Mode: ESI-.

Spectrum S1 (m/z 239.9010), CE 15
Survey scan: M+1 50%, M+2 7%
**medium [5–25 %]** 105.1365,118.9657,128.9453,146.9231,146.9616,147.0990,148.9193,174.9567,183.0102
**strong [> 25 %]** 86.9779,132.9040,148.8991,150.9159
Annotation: Reads as inorganic or metal-containing ion. A better scan would help confirm this. Estimated probability 0.78. RT 0.3 min.

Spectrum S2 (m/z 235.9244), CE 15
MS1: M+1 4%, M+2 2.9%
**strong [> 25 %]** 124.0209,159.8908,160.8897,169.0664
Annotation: Reads as inorganic or metal-containing ion. A better scan would help confirm this. Estimated probability 0.78. RT 0.3 min.

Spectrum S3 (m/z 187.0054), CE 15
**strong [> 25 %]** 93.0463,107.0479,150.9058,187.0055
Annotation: Ion formula C7H7O4S-; adduct and structure open. A better scan would help confirm this. Some main peaks are unassigned, so the spectrum may be mixed. The spectrum may be mixed. RT 0.6 min.

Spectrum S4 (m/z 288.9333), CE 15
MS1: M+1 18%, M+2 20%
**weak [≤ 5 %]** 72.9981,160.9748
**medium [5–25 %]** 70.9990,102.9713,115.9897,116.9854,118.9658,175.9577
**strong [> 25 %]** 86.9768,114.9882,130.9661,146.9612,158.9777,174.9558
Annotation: Reads as inorganic or metal-containing ion. Estimated probability 0.80. RT 0.6 min.

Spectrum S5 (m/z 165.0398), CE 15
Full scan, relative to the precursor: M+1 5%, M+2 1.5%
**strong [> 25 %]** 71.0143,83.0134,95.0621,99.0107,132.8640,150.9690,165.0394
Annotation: Tentative composition C5H9O6-. RT 0.7 min.

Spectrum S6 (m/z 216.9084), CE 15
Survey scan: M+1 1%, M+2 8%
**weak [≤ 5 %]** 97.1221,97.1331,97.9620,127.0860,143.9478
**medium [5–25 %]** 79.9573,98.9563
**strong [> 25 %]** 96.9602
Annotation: Reads as inorganic or metal-containing ion. A better scan would help confirm this. Estimated probability 0.78. RT 0.8 min.

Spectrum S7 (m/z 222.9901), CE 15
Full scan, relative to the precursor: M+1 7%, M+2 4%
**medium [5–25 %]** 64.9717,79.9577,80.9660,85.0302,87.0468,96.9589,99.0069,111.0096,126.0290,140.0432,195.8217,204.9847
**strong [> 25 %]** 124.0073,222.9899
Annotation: Ion formula C6H7O7S-; adduct and structure open. A better scan would help confirm this. Some main peaks are unassigned, so the spectrum may be mixed. RT 0.9 min.

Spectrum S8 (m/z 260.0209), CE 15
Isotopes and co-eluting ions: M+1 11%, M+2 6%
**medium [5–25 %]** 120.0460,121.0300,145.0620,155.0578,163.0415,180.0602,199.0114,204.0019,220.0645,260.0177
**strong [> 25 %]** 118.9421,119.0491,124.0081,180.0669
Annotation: Tentatively tyrosine O-sulfate, NC(Cc1ccc(OS(=O)(=O)O)cc1)C(=O)O (C9H11NO6S, [M-H]-). Likely class: Carboxylic acids and derivatives. A better scan would help confirm this. Estimated probability 0.69. RT 0.9 min.
Structure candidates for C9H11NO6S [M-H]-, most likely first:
- tyrosine O-sulfate, NC(Cc1ccc(OS(=O)(=O)O)cc1)C(=O)O (0.69)
- not listed (0.31)
Peak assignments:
- 119.0491 = C8H7O-
- 120.0460 = C7H6NO-
- 121.0300 = C7H5O2-
- 124.0081 = C2H6NO3S-
- 163.0415 = C9H7O3- loss of H3NO3S
- 180.0669 = C9H10NO3- loss of SO3

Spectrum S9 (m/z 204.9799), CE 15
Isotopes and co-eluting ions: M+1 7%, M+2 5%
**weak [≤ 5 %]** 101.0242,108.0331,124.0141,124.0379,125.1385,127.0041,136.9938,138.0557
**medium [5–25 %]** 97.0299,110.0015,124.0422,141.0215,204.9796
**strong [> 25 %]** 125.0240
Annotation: Tentative composition C6H5O6S-. A better scan would help confirm this. Estimated probability 0.81. RT 0.9 min.
Structure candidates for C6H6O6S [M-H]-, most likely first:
- 4-hydroxycatechol sulfate, O=S(=O)(O)Oc1cc(O)ccc1O (0.07)
- Pyrogallol-2-O-sulfate, O=S(=O)(O)Oc1c(O)cccc1O (0.05)
- Pyrogallol-1-O-sulphate, O=S(=O)(O)Oc1cccc(O)c1O (0.05)
- not listed (0.83)
Peak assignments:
- 97.0299 = C5H5O2-
- 101.0242 = C4H5O3-
- 125.0240 = C6H5O3- loss of SO3
- 204.9796 = precursor

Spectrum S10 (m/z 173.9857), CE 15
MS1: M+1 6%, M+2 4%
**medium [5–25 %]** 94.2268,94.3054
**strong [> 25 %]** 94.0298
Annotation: C5H4NO4S-; most likely C5H5NO4S as [M-H]-. No structure assigned. A better scan would help confirm this. Estimated probability 0.87. RT 1.0 min.
Peak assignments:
- 94.0298 = C5H4NO- loss of SO3

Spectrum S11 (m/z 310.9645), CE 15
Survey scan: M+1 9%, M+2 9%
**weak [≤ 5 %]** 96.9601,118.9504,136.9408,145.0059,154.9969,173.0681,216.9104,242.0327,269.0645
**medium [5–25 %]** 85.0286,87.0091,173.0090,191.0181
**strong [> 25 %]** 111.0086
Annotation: Candidate ion formulas, none certain: C7H7N2O8S2-, score 0.44. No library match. RT 1.0 min.

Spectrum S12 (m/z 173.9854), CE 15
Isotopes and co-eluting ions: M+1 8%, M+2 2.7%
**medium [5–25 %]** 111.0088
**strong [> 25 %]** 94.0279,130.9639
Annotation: Ion formula C5H4NO4S-; adduct and structure open. A better scan would help confirm this. Some main peaks are unassigned, so the spectrum may be mixed. RT 1.1 min.

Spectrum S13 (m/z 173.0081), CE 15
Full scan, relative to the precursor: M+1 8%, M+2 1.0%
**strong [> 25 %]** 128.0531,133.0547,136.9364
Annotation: Tentative composition C6H5O6-. A better scan would help confirm this. Some main peaks are unassigned, so the spectrum may be mixed. RT 1.2 min.

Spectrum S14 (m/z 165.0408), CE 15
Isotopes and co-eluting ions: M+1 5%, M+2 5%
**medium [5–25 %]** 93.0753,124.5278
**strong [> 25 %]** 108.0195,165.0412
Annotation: C6H5N4O2-; most likely C6H6N4O2 as [M-H]-. No structure assigned. A better scan would help confirm this. Estimated probability 0.86. RT 1.2 min.
Structure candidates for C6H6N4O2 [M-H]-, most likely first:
- 1-Methylxanthine, Cn1c(=O)[nH]c2nc[nH]c2c1=O (0.29)
- 1-methyl-7,9-dihydropurine-6,8-dione, Cn1cnc2[nH]c(=O)[nH]c2c1=O (0.07)
- 8-methyl-9-oxoguanine, Cc1nc2c(=O)[nH]c(N)nc2o1 (0.04)
- not listed (0.60)
Peak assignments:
- 108.0195 = C4H2N3O- loss of C2H3NO
- 165.0412 = precursor

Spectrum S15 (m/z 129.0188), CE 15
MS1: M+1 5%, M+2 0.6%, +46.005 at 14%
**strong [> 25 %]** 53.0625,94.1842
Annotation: Tentative composition C5H5O4-. This ion alone may not settle the call. Some main peaks are unassigned, so the spectrum may be mixed. RT 1.2 min.

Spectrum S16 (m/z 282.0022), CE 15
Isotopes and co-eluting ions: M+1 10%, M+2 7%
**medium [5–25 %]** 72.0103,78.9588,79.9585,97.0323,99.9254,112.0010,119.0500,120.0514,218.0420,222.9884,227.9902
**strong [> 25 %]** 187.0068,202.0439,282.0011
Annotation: No confident formula. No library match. RT 1.4 min.

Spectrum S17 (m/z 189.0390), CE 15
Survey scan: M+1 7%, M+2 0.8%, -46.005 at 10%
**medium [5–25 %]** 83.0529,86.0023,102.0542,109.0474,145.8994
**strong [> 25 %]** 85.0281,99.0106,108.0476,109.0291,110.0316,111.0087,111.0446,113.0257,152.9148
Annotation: Ion formula C7H9O6-; adduct and structure open. A better scan would help confirm this. Some main peaks are unassigned, so the spectrum may be mixed. RT 1.4 min.

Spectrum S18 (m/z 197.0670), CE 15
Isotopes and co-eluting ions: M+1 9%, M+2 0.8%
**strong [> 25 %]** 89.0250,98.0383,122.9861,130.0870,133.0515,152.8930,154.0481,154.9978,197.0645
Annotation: Ion formula C7H9N4O3-; adduct and structure open. A better scan would help confirm this. RT 1.5 min.

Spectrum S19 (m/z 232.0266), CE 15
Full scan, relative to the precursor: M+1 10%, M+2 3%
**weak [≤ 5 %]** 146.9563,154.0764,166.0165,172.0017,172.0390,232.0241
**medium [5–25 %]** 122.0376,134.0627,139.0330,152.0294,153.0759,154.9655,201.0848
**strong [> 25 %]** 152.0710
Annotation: Tentative composition C8H10NO5S-. A better scan would help confirm this. Estimated probability 0.84. RT 1.6 min.
Structure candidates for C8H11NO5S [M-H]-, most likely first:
- dopamine 4-O-sulfate, NCCc1ccc(OS(=O)(=O)O)c(O)c1 (0.09)
- [3-(2-amino-1-hydroxyethyl)phenyl] hydrogen sulfate, NCC(O)c1cccc(OS(=O)(=O)O)c1 (0.06)
- dopamine 3-O-sulfate, NCCc1ccc(O)c(OS(=O)(=O)O)c1 (0.05)
- not listed (0.80)
Peak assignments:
- 152.0710 = C8H10NO2- loss of SO3

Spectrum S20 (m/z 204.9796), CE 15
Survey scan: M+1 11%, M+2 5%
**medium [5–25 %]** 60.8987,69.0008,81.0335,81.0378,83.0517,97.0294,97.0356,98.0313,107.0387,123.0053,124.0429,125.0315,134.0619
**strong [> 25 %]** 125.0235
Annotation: Ion formula C6H5O6S-; adduct and structure open. A better scan would help confirm this. Some main peaks are unassigned, so the spectrum may be mixed. RT 1.7 min.

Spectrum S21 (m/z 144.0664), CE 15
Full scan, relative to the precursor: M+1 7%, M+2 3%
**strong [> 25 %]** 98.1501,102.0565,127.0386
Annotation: Ion formula C6H10NO3-; adduct and structure open. A better scan would help confirm this. RT 1.7 min.

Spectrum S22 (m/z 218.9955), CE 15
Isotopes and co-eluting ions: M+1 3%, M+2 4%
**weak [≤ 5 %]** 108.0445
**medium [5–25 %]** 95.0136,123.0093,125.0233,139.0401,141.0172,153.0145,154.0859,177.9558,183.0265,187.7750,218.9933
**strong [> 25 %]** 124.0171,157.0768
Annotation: Ion formula C7H7O6S-; adduct and structure open. A better scan would help confirm this. Some main peaks are unassigned, so the spectrum may be mixed. RT 1.7 min.

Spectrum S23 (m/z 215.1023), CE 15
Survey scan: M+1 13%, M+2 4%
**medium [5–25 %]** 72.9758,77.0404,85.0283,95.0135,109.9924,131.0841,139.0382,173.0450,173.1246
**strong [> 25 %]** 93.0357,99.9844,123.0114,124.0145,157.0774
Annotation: Tentative composition C9H15N2O4-. A better scan would help confirm this. Some main peaks are unassigned, so the spectrum may be mixed. RT 1.8 min.

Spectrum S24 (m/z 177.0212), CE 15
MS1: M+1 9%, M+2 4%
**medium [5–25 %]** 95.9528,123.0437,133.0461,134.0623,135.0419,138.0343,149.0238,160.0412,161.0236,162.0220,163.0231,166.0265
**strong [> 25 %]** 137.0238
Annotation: Tentative composition C6H7O6-. What was isolated is the M+2 isotope of that ion. RT 2.0 min.

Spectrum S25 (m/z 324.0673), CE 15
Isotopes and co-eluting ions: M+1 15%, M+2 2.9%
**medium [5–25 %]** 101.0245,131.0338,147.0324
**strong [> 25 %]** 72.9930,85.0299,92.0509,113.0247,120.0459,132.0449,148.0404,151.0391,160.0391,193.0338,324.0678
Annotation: No confident formula. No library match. RT 2.1 min.

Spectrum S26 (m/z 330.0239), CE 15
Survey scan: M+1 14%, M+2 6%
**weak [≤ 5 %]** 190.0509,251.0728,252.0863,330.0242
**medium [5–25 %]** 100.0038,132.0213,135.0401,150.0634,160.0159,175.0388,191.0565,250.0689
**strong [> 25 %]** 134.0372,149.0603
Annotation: Mass differences fit SO3 to 250.0689. No confident formula. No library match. RT 2.2 min.

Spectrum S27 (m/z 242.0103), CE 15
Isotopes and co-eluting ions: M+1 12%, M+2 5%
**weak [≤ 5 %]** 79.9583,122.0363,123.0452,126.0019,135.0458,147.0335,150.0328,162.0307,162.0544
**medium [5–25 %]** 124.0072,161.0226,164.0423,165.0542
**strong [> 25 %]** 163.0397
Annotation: C9H8NO5S-; most likely C9H9NO5S as [M-H]-. No structure assigned. A better scan would help confirm this. Estimated probability 0.88. RT 2.3 min.
Structure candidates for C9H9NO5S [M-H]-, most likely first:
- (6-methoxy-1H-indol-5-yl) hydrogen sulfate, COc1cc2[nH]ccc2cc1OS(=O)(=O)O (0.17)
- not listed (0.83)
Peak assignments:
- 163.0397 = C9H7O3- loss of HNO2S

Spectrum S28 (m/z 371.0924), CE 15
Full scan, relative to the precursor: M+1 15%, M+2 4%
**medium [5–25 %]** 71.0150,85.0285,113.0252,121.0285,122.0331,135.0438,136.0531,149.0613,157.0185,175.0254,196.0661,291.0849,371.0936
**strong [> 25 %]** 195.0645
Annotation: No confident formula. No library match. RT 2.4 min.

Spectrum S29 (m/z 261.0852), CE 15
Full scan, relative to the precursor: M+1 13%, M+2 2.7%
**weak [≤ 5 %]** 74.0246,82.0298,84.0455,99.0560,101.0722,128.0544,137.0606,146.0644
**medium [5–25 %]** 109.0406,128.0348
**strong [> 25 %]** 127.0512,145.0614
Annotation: Candidate ion formulas, none certain: C6H18N2O7P-, score 0.18; C8H13N4O6-, score 0.15. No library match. RT 2.5 min.

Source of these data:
Instrument: Waters SYNAPT G2-S
